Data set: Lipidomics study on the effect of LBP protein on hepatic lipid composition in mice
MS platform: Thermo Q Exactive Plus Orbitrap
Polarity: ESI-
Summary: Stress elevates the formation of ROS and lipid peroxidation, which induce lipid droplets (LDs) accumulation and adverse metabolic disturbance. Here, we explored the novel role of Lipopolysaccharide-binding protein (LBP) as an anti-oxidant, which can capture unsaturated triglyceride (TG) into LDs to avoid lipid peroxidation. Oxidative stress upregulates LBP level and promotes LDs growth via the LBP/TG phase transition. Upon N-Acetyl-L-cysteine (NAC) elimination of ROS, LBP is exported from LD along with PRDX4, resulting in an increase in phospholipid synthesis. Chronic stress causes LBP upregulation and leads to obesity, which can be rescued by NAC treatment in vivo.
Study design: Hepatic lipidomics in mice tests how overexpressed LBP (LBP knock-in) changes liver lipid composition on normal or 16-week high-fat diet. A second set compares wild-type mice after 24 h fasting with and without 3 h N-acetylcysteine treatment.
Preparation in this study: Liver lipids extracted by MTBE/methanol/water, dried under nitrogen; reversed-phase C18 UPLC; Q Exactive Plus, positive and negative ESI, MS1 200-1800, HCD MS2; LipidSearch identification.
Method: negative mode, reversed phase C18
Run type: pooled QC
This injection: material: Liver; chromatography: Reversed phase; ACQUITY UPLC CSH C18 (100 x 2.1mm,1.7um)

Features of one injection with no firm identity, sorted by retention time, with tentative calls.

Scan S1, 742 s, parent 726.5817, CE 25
78.9179:8 80.9157:71 279.2329:100[C18H31O2-] 340.9869:4 381.0617:4 390.8419:4 594.3811:5 680.6201:27 688.5319:4 695.3099:4 726.5803:19[C42H81NO6P- (precursor)]
-> Best ion formula, uncertain: C42H81NO6P-. This ion alone may not settle the call. Confidence 0.71. The spectrum may be mixed.

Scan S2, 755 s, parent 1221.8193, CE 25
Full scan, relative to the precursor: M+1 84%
89.0233:11 101.0236:16[C4H5O3-] 113.1316:5 327.2651:6[C18H35N2O3-] 333.4139:6 373.0694:5 374.1874:6 595.7728:6 648.6406:10 708.2571:6 747.8170:6 810.6987:7[C52H92NO5-] 972.7292:27 1175.8152:100[C62H115N2O18- (loss of CH2O2)]
-> The ion is C63H117N2O20-. Likely class: Sphingolipids. A better scan would help confirm this. Confidence 0.95.

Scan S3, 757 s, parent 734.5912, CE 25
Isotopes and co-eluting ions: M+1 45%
78.8693:4 89.0231:12 112.9845:100[C2H2NaO4-] 139.0058:12 201.8746:6 229.1834:8 317.3014:5 336.2665:5 519.8932:5 698.6298:7
-> Best ion formula, uncertain: C42H81NNaO7-. This ion alone may not settle the call. Confidence 0.81.

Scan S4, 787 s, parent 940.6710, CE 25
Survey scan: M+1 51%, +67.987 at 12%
112.9846:100[C2H2NaO4-] 203.8678:3 209.1276:3 236.1047:3 279.2325:7[C18H31O2-] 293.1760:3 301.2147:9[C18H30NaO2-] 303.2315:5 304.2370:4 328.0039:2 368.3630:3 393.3744:4 826.6818:10 826.9266:3 840.7686:3 848.6582:8[C48H91NNaO9- (loss of C2H4O4)] 880.6831:15
-> Best ion formula, uncertain: C50H95NNaO13-. This ion alone may not settle the call. Confidence 0.74.

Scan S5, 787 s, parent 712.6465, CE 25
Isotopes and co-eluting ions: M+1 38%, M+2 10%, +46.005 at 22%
75.0077:5[C2H3O3-] 110.9386:4 138.1230:4 267.2755:3 300.2908:5[C18H38NO2-] 301.2234:12 374.2930:11 666.6393:100[C42H84NO4- (loss of CH2O2)] 712.6446:15[C43H86NO6- (precursor)]
-> Best ion formula, uncertain: C43H86NO6-. Likely class: Sphingolipids. Confidence 0.87.

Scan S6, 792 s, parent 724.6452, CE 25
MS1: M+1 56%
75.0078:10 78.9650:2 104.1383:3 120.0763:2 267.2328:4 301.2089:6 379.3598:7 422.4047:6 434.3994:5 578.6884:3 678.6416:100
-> Candidate ion formulas, none certain: C44H86NO6-, score 0.84. If C44H86NO6-: peaks explained: 678.6416 C43H84NO4-, 434.3994 C28H52NO2-, 267.2328 C17H31O2-, 75.0078 C2H3O3-.

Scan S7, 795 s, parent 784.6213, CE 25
122.0103:5 137.0012:6[C3H6O4P-] 137.0236:14[C7H5O3-] 215.1128:4 250.1243:4[C17H16NO-] 279.2329:100[C18H31O2-] 301.2129:15 301.2472:5 307.2654:6 522.3924:7[C27H57NO6P-] 784.6234:35[C45H87NO7P- (precursor)]
-> Likely the lipid PE O-40:2 (C45H88NO7P, [M-H]-). Confidence 0.79.

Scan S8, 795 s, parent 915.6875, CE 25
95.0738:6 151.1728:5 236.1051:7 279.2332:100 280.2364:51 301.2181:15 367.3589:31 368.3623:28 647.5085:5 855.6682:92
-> The ion is C51H97NO10P-. What was isolated is the M+1 isotope of that ion.

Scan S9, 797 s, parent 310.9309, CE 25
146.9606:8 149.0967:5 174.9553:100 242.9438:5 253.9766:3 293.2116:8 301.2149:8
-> Reads as inorganic or metal-containing ion. Confidence 0.80.

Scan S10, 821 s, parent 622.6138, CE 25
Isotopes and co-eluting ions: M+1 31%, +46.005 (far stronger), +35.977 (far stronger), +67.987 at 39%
239.2377:5[C16H31O-] 266.2482:1 300.2905:2[C18H38NO2-] 321.3162:6[C22H41O-] 338.3430:2[C22H44NO-] 339.3262:5[C22H43O2-] 364.3584:28[C24H46NO-] 380.3534:5[C24H46NO2-] 574.5936:9[C39H76NO- (loss of CH4O2)] 590.5886:11[C39H76NO2- (loss of CH4O)] 604.6053:1 622.6143:100[C40H80NO3- (precursor)]
-> Tentatively the lipid Cer 40:0;O2 (C40H81NO3, [M-H]-). Confidence 0.52.

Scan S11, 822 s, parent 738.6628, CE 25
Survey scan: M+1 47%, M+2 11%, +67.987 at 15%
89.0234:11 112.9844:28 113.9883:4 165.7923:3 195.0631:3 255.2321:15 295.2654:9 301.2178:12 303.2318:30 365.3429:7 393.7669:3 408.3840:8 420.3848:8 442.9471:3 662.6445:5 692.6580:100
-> The ion is C45H88NO6-.

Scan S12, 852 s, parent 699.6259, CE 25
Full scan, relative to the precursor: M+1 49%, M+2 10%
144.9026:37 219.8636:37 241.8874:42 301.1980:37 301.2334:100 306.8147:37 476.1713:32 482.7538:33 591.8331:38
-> Reads as inorganic or metal-containing ion. Confidence 0.65.

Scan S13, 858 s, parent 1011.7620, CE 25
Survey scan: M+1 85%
76.0776:3 168.0539:4 255.2326:14[C16H31O2-] 281.2484:100[C18H33O2-] 284.0095:3 327.2365:4 514.7943:4 691.4641:3 821.8520:4 843.9484:3 1011.7632:34[C58H108O11P- (precursor)]
-> Likely formula C58H109O11P ([M-H]-, ion C58H108O11P-). Confidence 0.71.
Possible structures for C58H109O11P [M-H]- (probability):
  CCCCC=CCCCCCCCC(=O)OC(CO)COP(=O)(O)OCC(COC(=O)CCCCCCCC=CCCCCCCCC)OC(=O)CCCCCCCCCCCCCCCCCCC: 0.06
  CCCCCCCCC=CCCCCCCCCCCCC(=O)OC(COC(=O)CCCCCCCC=CCCCCCCCC)COP(=O)(O)OCC(CO)OC(=O)CCCCCCCCCCC: 0.04
  CCCCCCCCC=CCCCCCCCC(=O)OCC(COP(=O)(O)OCC(CO)OC(=O)CCCCCCCCCCCCCCC)OC(=O)CCCCCCCC=CCCCCCCCC: 0.04
  CCCCC=CCCCCCCCC(=O)OCC(COP(=O)(O)OCC(CO)OC(=O)CCCCCCCC=CCCCCCCCC)OC(=O)CCCCCCCCCCCCCCCCCCC: 0.04
  none of these: 0.82

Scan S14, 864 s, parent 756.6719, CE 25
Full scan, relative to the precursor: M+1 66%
110.9420:3 178.8009:3 237.1888:3 262.2584:4 265.9394:3 267.2321:3 301.2110:16 383.3504:6 411.3827:7 681.2149:4 710.6669:100[C44H88NO5- (loss of CH2O2)]
-> The ion is C45H90NO7-. Likely class: Sphingolipids. A better scan would help confirm this. Confidence 0.98.

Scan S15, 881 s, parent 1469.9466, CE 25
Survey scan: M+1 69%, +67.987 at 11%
78.9578:24 96.9687:4 103.9368:4 110.9349:3 125.8790:4 152.9948:43[C3H6O5P-] 253.2172:34[C16H29O2-] 277.2169:7[C18H29O2-] 279.1983:5 279.2325:100[C18H31O2-] 280.2351:4 293.1075:4[C12H23O4P2-] 301.2208:23 327.2338:9 328.1649:4 389.2111:16[C26H29O3-] 407.2207:4[C19H36O7P-] 415.2258:34[C21H36O6P-] 433.2354:12[C21H38O7P-] 463.2257:6[C25H36O6P-] 509.9275:4 669.4474:13 695.4653:14 717.4497:7 743.4664:12 853.4242:5 1158.8716:4 1469.9358:49[C83H139O17P2- (precursor)]
-> Tentatively the lipid CL 74:11 (C83H140O17P2, [M-H]-). Confidence 0.56.
